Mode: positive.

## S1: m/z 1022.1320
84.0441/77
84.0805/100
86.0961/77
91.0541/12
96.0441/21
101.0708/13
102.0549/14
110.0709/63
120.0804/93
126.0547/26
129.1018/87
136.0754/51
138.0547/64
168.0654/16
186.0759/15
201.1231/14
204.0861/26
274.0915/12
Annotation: Fragments with one fitting formula: 168.0654 C8H10NO3+, 138.0547 C7H8NO2+, 136.0754 C8H10NO+, 129.1018 C6H13N2O+, 126.0547 C6H8NO2+, 120.0804 C8H10N+, 110.0709 C5H8N3+, 102.0549 C4H8NO2+, 101.0708 C4H9N2O+, 96.0441 C5H6NO+, 91.0541 C7H7+, 86.0961 C5H12N+, 84.0805 C5H10N+, 84.0441 C4H6NO+. Often a marker: 136.0754 (tyrosine immonium), 120.0804 (phenylalanine immonium), 110.0709 (histidine immonium); isomers are possible. RT = 8.0 min Energy setting: 35.

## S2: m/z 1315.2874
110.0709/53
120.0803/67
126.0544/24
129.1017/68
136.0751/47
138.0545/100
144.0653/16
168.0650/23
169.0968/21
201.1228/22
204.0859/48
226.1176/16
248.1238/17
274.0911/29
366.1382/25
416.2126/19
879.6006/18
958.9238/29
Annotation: Fragments with one fitting formula: 169.0968 C8H13N2O2+, 168.0650 C8H10NO3+, 144.0653 C6H10NO3+, 138.0545 C7H8NO2+, 136.0751 C8H10NO+, 129.1017 C6H13N2O+, 126.0544 C6H8NO2+, 120.0803 C8H10N+, 110.0709 C5H8N3+. Often a marker: 136.0751 (tyrosine immonium), 120.0803 (phenylalanine immonium), 110.0709 (histidine immonium); isomers are possible. RT = 8.0 min Energy setting: 35.

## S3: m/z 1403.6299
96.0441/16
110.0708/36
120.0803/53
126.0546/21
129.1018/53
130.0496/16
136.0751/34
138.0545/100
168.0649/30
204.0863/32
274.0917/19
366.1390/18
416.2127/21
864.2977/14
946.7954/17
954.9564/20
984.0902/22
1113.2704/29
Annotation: Fragments with one fitting formula: 168.0649 C8H10NO3+, 138.0545 C7H8NO2+, 136.0751 C8H10NO+, 130.0496 C5H8NO3+, 129.1018 C6H13N2O+, 126.0546 C6H8NO2+, 120.0803 C8H10N+, 110.0708 C5H8N3+, 96.0441 C5H6NO+. Often a marker: 136.0751 (tyrosine immonium), 120.0803 (phenylalanine immonium), 110.0708 (histidine immonium); isomers are possible. RT = 8.0 min Energy setting: 35.

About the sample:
Organism: Homo sapiens
Instrument: Thermo Orbitrap Fusion Lumos Tribrid
This injection: time: day 28 after CAR T infusion; method: reversed-phase positive; material: bone marrow serum; clinical group: leukemia, short-term responder to CD19 CAR T therapy; treatment: CD19 CAR T cell therapy; sample source: Bone marrow serum
Project: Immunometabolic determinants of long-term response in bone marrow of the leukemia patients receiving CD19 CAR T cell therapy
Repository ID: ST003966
